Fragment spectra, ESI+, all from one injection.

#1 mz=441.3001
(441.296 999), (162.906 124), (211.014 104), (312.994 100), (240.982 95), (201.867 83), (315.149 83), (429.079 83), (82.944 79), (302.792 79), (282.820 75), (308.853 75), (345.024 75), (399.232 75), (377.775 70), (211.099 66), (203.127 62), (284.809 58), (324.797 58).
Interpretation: Tentative composition C26H42NaO4+. This ion alone may not settle the call. Retention 601 s.

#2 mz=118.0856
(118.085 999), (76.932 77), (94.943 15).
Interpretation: Tentative composition C5H12NO2+. This scan alone may not settle the call. Retention 630 s.

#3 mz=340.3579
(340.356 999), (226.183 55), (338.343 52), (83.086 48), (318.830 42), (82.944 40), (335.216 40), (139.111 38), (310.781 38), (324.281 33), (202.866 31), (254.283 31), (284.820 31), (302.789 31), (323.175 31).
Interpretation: Tentative composition C22H46NO+. This scan alone may not settle the call. Retention 575 s.

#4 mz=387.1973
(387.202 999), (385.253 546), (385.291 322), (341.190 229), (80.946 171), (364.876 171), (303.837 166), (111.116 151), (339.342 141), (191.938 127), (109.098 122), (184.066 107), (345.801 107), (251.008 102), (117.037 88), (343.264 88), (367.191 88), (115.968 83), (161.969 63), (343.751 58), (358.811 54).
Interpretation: Neutral losses: HF to 367.191, CH2O2 to 341.190. No formula scored well. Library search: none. Retention 652 s.

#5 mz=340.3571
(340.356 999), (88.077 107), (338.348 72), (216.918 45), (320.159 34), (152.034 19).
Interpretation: Tentative composition C22H46NO+. This scan alone may not settle the call. Retention 578 s.

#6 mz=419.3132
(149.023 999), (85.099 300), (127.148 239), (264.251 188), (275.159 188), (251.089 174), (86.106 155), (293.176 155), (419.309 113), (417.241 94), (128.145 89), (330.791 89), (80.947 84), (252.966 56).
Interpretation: Tentative composition C26H43O4+. This scan alone may not settle the call. Retention 599 s.
Ranked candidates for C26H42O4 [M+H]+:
  8% Diisononyl phthalate, CC(C)CCCCCCOC(=O)c1ccccc1C(=O)OCCCCCCC(C)C
  3% Octyl decyl phthalate, CCCCCCCCCCOC(=O)c1ccccc1C(=O)OCCCCCCCC
  3% Di(2,6-dimethyl-4-heptyl) phthalate, CC(C)CC(CC(C)C)OC(=O)c1ccccc1C(=O)OC(CC(C)C)CC(C)C
  3% Bis(3,5,5-trimethylhexyl) phthalate, CC(CCOC(=O)c1ccccc1C(=O)OCCC(C)CC(C)(C)C)CC(C)(C)C
  3% Dinonyl phthalate, CCCCCCCCCOC(=O)c1ccccc1C(=O)OCCCCCCCCC
  80% none of these
Peak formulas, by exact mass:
  127.148: C9H19+
  149.023: C8H5O3+
  293.176: C17H25O4+

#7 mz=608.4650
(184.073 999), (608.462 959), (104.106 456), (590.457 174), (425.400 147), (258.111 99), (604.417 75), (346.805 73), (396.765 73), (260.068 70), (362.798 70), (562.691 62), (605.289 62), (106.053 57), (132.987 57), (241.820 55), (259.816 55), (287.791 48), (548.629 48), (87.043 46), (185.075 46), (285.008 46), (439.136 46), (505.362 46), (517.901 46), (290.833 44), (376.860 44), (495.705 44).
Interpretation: Tentatively the lipid LPC 24:0 (C32H66NO7P, [M+H]+). Retention 549 s.
Peak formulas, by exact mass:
  87.043: C4H7O2+
  184.073: C5H15NO4P+
  425.400: C27H53O3+
  505.362: C27H54O6P+
  590.457: C32H65NO6P+ (loss of H2O)
  608.462: C32H67NO7P+ (precursor)

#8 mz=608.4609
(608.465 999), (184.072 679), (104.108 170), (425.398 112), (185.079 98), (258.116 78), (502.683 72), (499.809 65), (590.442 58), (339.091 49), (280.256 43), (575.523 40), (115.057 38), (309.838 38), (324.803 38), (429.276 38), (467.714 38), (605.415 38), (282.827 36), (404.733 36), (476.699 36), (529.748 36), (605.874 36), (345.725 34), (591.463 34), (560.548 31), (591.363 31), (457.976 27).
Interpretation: Ion C32H67NO7P+, likely [M+H]+ of C32H66NO7P; structure open. This scan alone may not settle the call. Retention 548 s.
Peak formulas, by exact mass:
  104.108: C5H14NO+
  184.072: C9H12O4+•
  425.398: C27H53O3+
  608.465: C32H67NO7P+ (precursor)

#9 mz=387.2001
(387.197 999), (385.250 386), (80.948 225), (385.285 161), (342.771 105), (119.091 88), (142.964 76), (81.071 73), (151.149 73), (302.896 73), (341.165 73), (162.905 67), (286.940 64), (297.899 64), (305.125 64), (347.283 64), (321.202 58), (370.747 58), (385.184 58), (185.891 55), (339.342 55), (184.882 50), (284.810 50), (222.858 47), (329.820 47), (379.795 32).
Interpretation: No formula scored well. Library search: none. Retention 661 s.

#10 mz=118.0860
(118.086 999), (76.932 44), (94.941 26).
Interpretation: Tentative composition C5H12NO2+. This scan alone may not settle the call. Retention 597 s.

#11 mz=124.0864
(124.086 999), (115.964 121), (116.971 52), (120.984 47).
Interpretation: Tentative composition C6H10N3+. Retention 552 s.

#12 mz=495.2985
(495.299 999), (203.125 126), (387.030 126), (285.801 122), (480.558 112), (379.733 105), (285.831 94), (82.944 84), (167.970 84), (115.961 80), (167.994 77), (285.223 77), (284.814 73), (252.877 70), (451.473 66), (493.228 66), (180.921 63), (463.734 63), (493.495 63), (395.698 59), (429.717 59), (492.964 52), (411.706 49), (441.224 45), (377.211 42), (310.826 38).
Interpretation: Tentative composition C29H45NaO3P+. This ion alone may not settle the call. Retention 557 s.

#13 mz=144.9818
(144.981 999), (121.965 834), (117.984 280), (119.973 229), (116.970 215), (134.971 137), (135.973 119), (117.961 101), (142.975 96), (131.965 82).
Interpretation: Likely inorganic or metal-containing ion. Retention 594 s.

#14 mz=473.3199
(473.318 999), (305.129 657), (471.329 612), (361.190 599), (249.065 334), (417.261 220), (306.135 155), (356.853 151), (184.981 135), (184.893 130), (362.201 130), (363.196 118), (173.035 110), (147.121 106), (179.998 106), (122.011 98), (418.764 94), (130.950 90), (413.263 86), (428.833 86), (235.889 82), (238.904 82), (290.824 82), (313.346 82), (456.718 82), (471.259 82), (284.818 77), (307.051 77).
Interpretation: Composition C29H46O3P+; not identified further. This scan alone may not settle the call. Retention 557 s.

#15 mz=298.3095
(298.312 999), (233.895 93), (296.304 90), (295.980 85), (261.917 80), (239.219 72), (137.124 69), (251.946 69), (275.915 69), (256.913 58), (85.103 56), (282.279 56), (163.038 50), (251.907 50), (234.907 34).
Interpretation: Tentative composition C19H40NO+. This scan alone may not settle the call. Retention 573 s.

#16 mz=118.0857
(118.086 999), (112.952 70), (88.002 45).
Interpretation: Composition C5H12NO2+; not identified further. Retention 566 s.

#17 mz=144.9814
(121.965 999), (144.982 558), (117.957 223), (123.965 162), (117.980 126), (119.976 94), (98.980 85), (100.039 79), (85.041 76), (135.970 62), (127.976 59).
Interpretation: Tentative composition C2H7ClO3P+. This scan alone may not settle the call. Some main peaks are unassigned, so the spectrum may be mixed. Retention 660 s.

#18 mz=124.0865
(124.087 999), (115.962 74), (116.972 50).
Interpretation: Composition C6H10N3+; not identified further. This scan alone may not settle the call. Retention 582 s.

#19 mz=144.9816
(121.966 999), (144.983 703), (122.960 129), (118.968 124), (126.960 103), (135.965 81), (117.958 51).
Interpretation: Likely inorganic or metal-containing ion. This scan alone may not settle the call. Retention 594 s.

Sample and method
Source: Mus musculus
Mass spectrometer: maXis
Study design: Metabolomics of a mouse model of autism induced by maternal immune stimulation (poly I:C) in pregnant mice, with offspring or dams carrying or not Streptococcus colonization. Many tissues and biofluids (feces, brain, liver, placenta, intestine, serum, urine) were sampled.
Material: fluid
Treatment: poly I:C, no Streptococcus
Title: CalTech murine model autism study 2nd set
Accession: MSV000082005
